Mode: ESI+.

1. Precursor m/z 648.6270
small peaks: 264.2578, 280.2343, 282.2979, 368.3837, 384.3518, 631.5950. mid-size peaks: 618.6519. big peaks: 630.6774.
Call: Best ion formula, uncertain: C42H82NO3+. A better scan would help confirm this. Some main peaks are unassigned, so the spectrum may be mixed. Retention 1518 s.

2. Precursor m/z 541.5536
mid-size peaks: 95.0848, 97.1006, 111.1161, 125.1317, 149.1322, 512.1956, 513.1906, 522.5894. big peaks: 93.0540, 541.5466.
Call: A weak lead: MG O-32:0, C35H72O3, [M+H]+. Confidence 0.59. Retention 1518 s.
Assigned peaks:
  93.0540 = C3H9O3+
  95.0848 = C7H11+
  97.1006 = C7H13+
  111.1161 = C8H15+
  125.1317 = C9H17+
  149.1322 = C11H17+

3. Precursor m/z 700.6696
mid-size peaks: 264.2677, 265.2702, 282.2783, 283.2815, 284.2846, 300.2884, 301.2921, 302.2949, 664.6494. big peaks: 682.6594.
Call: Ion formula C43H88NO5+; adduct and structure open. The selected precursor is its M+2 isotope peak. Retention 1521 s.

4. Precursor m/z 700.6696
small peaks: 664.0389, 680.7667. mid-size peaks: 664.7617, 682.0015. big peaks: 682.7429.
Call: Ion formula C43H88NO5+; adduct and structure open. The selected precursor is its M+2 isotope peak. Retention 1522 s.

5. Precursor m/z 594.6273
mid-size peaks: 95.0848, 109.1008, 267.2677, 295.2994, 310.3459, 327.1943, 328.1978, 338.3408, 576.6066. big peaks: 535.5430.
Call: Low-mass fragments fit 109.1008 C8H13+, 95.0848 C7H11+. Retention 1522 s.

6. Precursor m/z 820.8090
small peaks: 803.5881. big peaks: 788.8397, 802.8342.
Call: Ion formula C53H106NO4+; adduct and structure open. A better scan would help confirm this. Some main peaks are unassigned, so the spectrum may be mixed. Retention 1525 s.

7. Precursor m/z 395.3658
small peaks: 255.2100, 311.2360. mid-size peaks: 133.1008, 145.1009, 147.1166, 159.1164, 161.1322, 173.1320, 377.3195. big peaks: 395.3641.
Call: Best ion formula, uncertain: C29H47+. Likely class: Steroids and steroid derivatives. Confidence 0.88. Retention 1526 s.
Assigned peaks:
  133.1008 = C10H13+
  145.1009 = C11H13+
  147.1166 = C11H15+
  159.1164 = C12H15+
  161.1322 = C12H17+
  173.1320 = C13H17+
  255.2100 = C19H27+
  395.3641 = C29H47+ (precursor)
Possible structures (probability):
  Ikshusterol, CCC(CCC(C)C1CCC2C3C(O)C=C4CC(O)CCC4(C)C3CCC12C)C(C)C as [M+H-2H2O]+: 19%
  Stigmast-4-ene-3,6-diol, CCC(CCC(C)C1CCC2C3CC(O)C4=CC(O)CCC4(C)C3CCC12C)C(C)C as [M+H-2H2O]+: 4%
  CCC(CCC(C)C1CCC2C3C=CC4=CC=CCC4(C)C3CCC12C)C(C)C as [M+H]+: 4%
  none of these: 73%

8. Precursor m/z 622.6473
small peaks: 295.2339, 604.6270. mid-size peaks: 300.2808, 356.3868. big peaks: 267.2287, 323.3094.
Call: Best ion formula, uncertain: C41H84NO2+. A better scan would help confirm this. Some main peaks are unassigned, so the spectrum may be mixed. Retention 1527 s.

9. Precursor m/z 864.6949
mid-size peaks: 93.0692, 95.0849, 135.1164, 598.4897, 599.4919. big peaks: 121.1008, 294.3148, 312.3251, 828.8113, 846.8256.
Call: Best ion formula, uncertain: C55H92NO6+. The selected precursor is its M+2 isotope peak. Confidence 0.66. Retention 1527 s.

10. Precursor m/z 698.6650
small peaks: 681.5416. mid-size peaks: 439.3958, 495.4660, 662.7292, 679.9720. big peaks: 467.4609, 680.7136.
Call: Ion formula C43H88NO5+; adduct and structure open. A better scan would help confirm this. Some main peaks are unassigned, so the spectrum may be mixed. Retention 1529 s.

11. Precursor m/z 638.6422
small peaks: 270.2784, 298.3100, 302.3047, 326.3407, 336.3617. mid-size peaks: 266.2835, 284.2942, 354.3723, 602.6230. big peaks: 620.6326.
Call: Probably Cer 41:0;O2, C41H83NO3, as [M+H]+. Confidence 0.81. Retention 1530 s.
Assigned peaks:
  266.2835 = C18H36N+
  284.2942 = C18H38NO+
  354.3723 = C23H48NO+
  602.6230 = C41H80NO+ (loss of 2 H2O)
  620.6326 = C41H82NO2+ (loss of H2O)

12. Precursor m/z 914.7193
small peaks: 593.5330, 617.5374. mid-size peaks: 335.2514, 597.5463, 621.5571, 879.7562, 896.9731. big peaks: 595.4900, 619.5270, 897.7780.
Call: Best ion formula, uncertain: C59H96NO6+. Retention 1535 s.
Assigned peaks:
  595.4900 = C36H67O6+
  619.5270 = C39H71O5+
  621.5571 = C43H73O2+

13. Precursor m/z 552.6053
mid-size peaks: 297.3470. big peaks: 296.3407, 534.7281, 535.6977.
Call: Reads as inorganic or metal-containing ion. Confidence 0.80. Retention 1536 s.

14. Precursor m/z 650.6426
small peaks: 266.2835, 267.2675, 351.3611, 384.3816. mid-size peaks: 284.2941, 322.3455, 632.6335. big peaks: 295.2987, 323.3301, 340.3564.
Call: Ion C42H84NO3+, likely [M+H]+ of C42H83NO3; structure open. Confidence 0.88. Retention 1539 s.
Assigned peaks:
  266.2835 = C18H36N+
  284.2941 = C18H38NO+
  295.2987 = C20H39O+
  322.3455 = C22H44N+
  323.3301 = C22H43O+
  340.3564 = C22H46NO+
  351.3611 = C24H47O+
  632.6335 = C42H82NO2+ (loss of H2O)

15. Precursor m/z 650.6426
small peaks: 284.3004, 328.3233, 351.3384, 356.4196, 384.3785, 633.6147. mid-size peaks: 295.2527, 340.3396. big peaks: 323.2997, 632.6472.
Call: Ion formula C42H84NO3+; adduct and structure open. A better scan would help confirm this. Some main peaks are unassigned, so the spectrum may be mixed. Retention 1539 s.

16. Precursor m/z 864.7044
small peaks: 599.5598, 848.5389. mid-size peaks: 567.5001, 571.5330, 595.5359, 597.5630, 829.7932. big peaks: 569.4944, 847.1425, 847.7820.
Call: Best ion formula, uncertain: C55H94NO6+. Some main peaks are unassigned, so the spectrum may be mixed. Retention 1540 s.

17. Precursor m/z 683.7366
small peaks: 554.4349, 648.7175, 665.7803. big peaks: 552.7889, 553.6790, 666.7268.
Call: Reads as inorganic or metal-containing ion. Confidence 0.65. Retention 1541 s.

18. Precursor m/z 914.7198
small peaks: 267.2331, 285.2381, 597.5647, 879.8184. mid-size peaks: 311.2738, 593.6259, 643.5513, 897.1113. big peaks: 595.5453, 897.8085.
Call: Best ion formula, uncertain: C59H96NO6+. Retention 1547 s.
Assigned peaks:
  595.5453 = C41H71O2+

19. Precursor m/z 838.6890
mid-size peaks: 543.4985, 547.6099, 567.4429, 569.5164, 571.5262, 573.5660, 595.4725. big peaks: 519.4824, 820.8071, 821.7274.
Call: Best ion formula, uncertain: C53H92NO6+. Retention 1549 s.

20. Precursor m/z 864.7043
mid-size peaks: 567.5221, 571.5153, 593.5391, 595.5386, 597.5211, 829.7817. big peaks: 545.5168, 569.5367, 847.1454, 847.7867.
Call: Best ion formula, uncertain: C55H94NO6+. Retention 1550 s.

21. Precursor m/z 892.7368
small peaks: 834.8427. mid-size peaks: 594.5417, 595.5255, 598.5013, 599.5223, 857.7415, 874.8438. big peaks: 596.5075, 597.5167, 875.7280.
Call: Best ion formula, uncertain: C57H98NO6+. Retention 1550 s.

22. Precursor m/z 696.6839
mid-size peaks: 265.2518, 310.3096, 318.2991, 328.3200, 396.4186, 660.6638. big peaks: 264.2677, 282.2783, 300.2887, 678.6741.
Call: A weak lead: Cer 44:0;O3, C44H89NO4, [M+H]+. Confidence 0.66. Retention 1552 s.
Assigned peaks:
  264.2677 = C18H34N+
  265.2518 = C18H33O+
  282.2783 = C18H36NO+
  300.2887 = C18H38NO2+
  310.3096 = C20H40NO+
  318.2991 = C18H40NO3+
  328.3200 = C20H42NO2+
  396.4186 = C26H54NO+
  660.6638 = C44H86NO2+ (loss of 2 H2O)
  678.6741 = C44H88NO3+ (loss of H2O)

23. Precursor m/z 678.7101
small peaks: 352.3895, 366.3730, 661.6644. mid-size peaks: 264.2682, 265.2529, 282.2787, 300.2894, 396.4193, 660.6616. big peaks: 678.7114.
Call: Best ion formula, uncertain: C45H92NO2+. A better scan would help confirm this. Confidence 0.71. Retention 1554 s.
Assigned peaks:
  264.2682 = C18H34N+
  265.2529 = C18H33O+
  282.2787 = C18H36NO+
  300.2894 = C18H38NO2+
  366.3730 = C24H48NO+
  396.4193 = C26H54NO+
  678.7114 = C45H92NO2+ (precursor)

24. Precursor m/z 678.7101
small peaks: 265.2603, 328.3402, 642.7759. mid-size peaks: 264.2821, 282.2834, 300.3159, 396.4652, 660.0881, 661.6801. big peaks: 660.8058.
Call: Best ion formula, uncertain: C45H92NO2+. Retention 1555 s.

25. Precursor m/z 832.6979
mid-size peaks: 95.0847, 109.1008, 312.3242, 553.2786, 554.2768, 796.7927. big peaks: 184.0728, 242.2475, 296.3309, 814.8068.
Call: Low-mass fragments fit 109.1008 C8H13+, 95.0847 C7H11+. Retention 1558 s.

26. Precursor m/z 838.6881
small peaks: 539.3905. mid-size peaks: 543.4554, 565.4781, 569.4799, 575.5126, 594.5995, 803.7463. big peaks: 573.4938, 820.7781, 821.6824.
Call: Best ion formula, uncertain: C53H92NO6+. Confidence 0.56. Retention 1558 s.
Assigned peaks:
  565.4781 = C35H65O5+
  821.6824 = C53H91NO5+•

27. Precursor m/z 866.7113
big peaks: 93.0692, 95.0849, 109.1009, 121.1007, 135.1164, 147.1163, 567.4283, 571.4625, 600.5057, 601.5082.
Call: Best ion formula, uncertain: C55H94NO6+. The selected precursor is its M+2 isotope peak. Confidence 0.65. Retention 1562 s.

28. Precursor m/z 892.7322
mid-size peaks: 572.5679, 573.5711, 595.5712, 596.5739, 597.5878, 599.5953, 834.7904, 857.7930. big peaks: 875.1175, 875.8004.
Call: Ion formula C57H98NO6+; adduct and structure open. A better scan would help confirm this. Some main peaks are unassigned, so the spectrum may be mixed. Retention 1562 s.

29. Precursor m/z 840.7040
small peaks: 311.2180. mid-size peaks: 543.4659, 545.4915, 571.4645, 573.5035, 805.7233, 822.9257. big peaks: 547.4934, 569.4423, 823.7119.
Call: Best ion formula, uncertain: C53H94NO6+. Retention 1565 s.

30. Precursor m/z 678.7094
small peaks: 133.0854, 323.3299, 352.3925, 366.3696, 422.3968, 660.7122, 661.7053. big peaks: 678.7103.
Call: Best ion formula, uncertain: C45H92NO2+. A better scan would help confirm this. Confidence 0.71. Retention 1566 s.
Assigned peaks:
  323.3299 = C22H43O+
  352.3925 = C24H50N+
  678.7103 = C45H92NO2+ (precursor)

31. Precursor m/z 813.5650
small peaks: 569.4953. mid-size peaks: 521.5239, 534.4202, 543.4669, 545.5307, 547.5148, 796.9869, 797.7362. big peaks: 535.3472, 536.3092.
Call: Best ion formula, uncertain: C53H73N4O3+. A better scan would help confirm this. Retention 1567 s.

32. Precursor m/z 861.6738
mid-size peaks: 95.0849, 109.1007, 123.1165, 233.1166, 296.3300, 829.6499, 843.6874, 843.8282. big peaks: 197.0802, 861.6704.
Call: Mass differences fit CH4O to 829.6499. Low-mass fragments fit 123.1165 C9H15+, 109.1007 C8H13+, 95.0849 C7H11+. Retention 1568 s.

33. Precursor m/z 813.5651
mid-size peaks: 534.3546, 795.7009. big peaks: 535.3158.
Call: Ion C53H73N4O3+, likely [M+H]+ of C53H72N4O3; structure open. A better scan would help confirm this. Confidence 0.77. Retention 1569 s.
Assigned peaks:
  534.3546 = C32H46N4O3+•
  535.3158 = C35H41N3O2+•
Possible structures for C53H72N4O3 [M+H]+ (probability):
  C=CC1=C(C)C2=NC1=CC1=NC(=CC3=C(C)C4=C(O)CC(=C5NC(=C2)C(C)C5CCC(=O)OCC=C(C)CCCC(C)CCCC(C)CCCC(C)C)C4=N3)C(CC)=C1C: 33%
  none of these: 67%

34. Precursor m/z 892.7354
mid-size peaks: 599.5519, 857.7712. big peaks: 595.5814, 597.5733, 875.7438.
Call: Best ion formula, uncertain: C57H98NO6+. Retention 1571 s.

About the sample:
Source given for the study: soil microbial community
Acquired on: LTQ Orbitrap Velos Pro
Preparation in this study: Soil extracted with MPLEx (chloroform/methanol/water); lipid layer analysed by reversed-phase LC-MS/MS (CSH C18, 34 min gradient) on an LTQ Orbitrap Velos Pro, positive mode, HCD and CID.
Run details: time: 10 min after wet-up; method: LC-MS/MS positive mode, reversed-phase lipidomics; material: arid grassland soil; treatment: rewetting with water to 19% gravimetric water
Study: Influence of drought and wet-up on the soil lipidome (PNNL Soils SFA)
